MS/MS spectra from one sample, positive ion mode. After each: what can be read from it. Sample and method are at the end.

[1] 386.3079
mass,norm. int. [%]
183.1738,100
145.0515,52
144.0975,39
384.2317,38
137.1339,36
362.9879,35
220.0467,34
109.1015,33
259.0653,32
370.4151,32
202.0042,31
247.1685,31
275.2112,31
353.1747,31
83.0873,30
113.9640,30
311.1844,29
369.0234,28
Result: Low-mass fragments fit 109.1015 C8H13+. No confident formula. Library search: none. Elutes at 287 s.

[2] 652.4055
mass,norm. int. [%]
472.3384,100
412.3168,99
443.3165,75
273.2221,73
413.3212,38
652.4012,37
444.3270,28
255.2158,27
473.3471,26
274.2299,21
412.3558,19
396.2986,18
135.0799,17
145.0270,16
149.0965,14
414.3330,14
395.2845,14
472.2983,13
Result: Mass differences fit C6H12O6 to 472.3384. No confident formula. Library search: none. Elutes at 207 s.

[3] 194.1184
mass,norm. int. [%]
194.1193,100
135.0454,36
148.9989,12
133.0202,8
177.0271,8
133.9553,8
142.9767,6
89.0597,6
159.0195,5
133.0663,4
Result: Ion formula probably C11H16NO2+. Elutes at 223 s.

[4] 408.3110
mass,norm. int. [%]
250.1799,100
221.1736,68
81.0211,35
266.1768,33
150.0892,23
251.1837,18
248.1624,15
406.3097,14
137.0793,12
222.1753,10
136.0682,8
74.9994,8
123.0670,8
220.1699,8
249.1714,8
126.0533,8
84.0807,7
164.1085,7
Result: Ion formula probably C24H42NO4+. Elutes at 447 s.
Peak assignments: 84.0807 = C5H10N+; 220.1699 = C14H22NO+; 221.1736 = C11H25O4+; 250.1799 = C15H24NO2+; 266.1768 = C15H24NO3+

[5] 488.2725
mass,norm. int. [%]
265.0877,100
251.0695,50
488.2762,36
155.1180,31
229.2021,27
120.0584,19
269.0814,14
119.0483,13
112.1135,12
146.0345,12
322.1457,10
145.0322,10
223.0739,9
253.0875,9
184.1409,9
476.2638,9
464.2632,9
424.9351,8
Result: Ion C26H38N3O6+, likely [M+H]+ of C26H37N3O6; structure open. A better scan would help confirm this. Elutes at 150 s.
Peak assignments: 119.0483 = C8H7O+; 146.0345 = C7H4N3O+; 155.1180 = C8H15N2O+; 251.0695 = C16H11O3+; 253.0875 = C16H13O3+; 265.0877 = C17H13O3+; 269.0814 = C16H13O4+; 488.2762 = precursor

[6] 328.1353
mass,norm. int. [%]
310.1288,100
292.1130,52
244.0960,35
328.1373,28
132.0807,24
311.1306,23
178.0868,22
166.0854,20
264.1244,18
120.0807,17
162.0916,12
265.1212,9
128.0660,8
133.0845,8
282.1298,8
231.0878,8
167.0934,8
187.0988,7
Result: Mass differences fit 2 H2O to 292.1130. Low-mass fragments fit 132.0807 C9H10N+, 120.0807 C8H10N+. Commonly read as 120.0807 (phenylalanine immonium), though other structures fit. No confident formula. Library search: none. Elutes at 35 s.

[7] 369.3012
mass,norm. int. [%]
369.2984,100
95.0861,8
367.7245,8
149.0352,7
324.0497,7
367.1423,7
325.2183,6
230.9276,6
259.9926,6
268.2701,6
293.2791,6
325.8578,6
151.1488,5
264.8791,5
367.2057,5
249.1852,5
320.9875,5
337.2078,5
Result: Ion formula probably C22H41O4+. A better scan would help confirm this. Elutes at 433 s.

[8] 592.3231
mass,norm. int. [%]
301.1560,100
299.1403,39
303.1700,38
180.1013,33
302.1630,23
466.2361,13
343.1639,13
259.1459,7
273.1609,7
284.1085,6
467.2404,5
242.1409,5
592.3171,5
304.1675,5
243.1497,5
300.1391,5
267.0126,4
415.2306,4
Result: Ranked ion formulas (unconfirmed): C28H51NO10P+ (97% of fragment height). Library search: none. Elutes at 363 s.

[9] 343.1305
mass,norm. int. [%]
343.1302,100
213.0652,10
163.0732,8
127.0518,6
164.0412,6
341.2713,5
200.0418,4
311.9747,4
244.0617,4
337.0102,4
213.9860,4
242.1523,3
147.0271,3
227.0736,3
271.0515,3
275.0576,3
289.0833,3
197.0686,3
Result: Ion formula probably C18H19N2O5+. A better scan would help confirm this. Elutes at 137 s.

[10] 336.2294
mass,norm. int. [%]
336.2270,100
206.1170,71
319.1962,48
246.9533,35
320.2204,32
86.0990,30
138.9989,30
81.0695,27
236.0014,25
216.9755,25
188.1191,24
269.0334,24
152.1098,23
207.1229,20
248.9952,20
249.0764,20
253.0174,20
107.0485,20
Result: Ion formula probably C18H30N3O3+. A better scan would help confirm this. Much of the strong signal is not assigned to this ion. Elutes at 120 s.

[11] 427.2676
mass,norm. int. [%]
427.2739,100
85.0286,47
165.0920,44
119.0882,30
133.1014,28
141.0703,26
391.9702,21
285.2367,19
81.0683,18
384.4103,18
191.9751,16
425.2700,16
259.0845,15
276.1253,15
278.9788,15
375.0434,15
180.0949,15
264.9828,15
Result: Low-mass fragments fit 141.0703 C11H9+, 133.1014 C10H13+, 85.0286 C4H5O2+. No confident formula. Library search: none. Elutes at 321 s.

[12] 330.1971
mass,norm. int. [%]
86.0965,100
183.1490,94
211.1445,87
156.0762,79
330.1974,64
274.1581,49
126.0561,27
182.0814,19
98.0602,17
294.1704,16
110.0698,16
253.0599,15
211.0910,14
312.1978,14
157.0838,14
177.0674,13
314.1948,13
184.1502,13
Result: Low-mass fragments fit 126.0561 C6H8NO2+, 86.0965 C5H12N+. Commonly read as 86.0965 (leucine or isoleucine immonium), though other structures fit. No confident formula. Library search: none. Elutes at 120 s.

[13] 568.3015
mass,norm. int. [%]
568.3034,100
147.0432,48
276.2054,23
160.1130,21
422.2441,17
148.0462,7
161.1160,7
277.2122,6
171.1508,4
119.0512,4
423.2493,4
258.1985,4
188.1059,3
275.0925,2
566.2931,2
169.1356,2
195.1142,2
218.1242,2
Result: Mass differences fit C6H10O4 to 422.2441. Low-mass fragments fit 160.1130 C11H14N+. No confident formula. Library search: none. Elutes at 158 s.

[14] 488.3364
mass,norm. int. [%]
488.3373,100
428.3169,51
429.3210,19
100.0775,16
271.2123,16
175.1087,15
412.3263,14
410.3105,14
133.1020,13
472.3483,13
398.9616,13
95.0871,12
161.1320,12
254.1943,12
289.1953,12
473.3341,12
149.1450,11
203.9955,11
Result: Ion formula probably C29H46NO5+. Elutes at 238 s.

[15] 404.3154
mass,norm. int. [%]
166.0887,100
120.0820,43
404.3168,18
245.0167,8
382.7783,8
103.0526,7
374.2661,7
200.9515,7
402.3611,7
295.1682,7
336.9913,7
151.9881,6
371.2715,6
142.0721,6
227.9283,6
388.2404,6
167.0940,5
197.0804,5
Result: Ion formula C25H42NO3+; adduct and structure open. Much of the strong signal is not assigned to this ion. Elutes at 445 s.

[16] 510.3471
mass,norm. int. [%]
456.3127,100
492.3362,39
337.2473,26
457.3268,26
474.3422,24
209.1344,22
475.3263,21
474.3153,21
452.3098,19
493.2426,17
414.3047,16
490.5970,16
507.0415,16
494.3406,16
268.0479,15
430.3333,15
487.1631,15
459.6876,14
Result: Ion formula C28H48NO7+; adduct and structure open. A better scan would help confirm this. Much of the strong signal is not assigned to this ion. Elutes at 247 s.

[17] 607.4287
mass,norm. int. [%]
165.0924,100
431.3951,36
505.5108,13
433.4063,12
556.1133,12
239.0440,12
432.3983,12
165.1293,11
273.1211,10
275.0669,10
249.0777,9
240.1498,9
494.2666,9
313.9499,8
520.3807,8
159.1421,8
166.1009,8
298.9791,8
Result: Mass differences fit C6H8O6 to 431.3951. Low-mass fragments fit 165.0924 C10H13O2+. No confident formula. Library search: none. Elutes at 414 s.

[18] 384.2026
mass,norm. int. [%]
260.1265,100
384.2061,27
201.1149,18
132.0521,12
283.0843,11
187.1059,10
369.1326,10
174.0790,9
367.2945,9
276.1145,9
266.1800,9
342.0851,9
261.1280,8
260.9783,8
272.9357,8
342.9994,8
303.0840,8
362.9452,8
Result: No confident formula. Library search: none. Elutes at 186 s.

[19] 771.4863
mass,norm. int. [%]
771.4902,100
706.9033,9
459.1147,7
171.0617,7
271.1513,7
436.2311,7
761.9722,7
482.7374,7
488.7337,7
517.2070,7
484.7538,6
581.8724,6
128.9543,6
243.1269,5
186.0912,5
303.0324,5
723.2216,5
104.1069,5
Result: Ion formula probably C40H72N2O10P+. A better scan would help confirm this. Elutes at 374 s.

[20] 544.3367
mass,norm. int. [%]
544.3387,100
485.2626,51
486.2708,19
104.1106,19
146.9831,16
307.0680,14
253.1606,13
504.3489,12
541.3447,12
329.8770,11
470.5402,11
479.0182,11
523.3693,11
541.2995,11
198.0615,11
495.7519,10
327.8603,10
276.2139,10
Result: Ion formula probably C26H52NNaO7P+. Elutes at 384 s.

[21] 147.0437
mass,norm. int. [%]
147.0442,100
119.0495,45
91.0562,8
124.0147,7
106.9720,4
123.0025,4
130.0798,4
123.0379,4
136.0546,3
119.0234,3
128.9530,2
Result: Ion formula C9H7O2+; adduct and structure open. A better scan would help confirm this. Elutes at 160 s.
Peak assignments: 119.0495 = C8H7O+; 147.0442 = precursor

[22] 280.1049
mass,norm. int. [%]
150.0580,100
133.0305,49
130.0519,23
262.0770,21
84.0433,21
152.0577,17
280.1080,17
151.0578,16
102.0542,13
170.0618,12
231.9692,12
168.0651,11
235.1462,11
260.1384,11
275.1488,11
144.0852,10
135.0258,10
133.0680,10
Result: Low-mass fragments fit 102.0542 C4H8NO2+. No confident formula. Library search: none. Elutes at 35 s.

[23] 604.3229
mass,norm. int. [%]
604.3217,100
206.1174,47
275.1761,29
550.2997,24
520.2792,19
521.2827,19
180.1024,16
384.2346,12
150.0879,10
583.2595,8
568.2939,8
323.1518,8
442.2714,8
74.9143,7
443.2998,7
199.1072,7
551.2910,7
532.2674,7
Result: Mass differences fit C6H10O5 to 442.2714. No confident formula. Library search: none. Elutes at 153 s.

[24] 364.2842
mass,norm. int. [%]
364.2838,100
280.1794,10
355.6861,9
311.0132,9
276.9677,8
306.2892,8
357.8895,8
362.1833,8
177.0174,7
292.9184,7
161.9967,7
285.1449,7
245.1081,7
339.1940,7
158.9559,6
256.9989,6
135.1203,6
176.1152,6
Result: Ion formula C20H39NNaO3+; adduct and structure open. Another ion of the same compound would help confirm this. Elutes at 374 s.

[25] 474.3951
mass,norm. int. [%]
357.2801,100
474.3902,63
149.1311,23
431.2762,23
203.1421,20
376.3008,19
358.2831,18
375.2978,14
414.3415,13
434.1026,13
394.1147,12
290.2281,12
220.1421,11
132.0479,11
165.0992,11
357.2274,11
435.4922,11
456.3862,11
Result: Ion formula C30H52NO3+; adduct and structure open. Elutes at 265 s.

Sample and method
Species: Homo sapiens
Mass spectrometer: impact
Clinical group: healthy
Material: feces
Extract: ethanol-water (9:1)
Time: day 24
Method: C18 reverse phase, ESI positive, Maxis Impact HD
Title: Malawi Legume Study
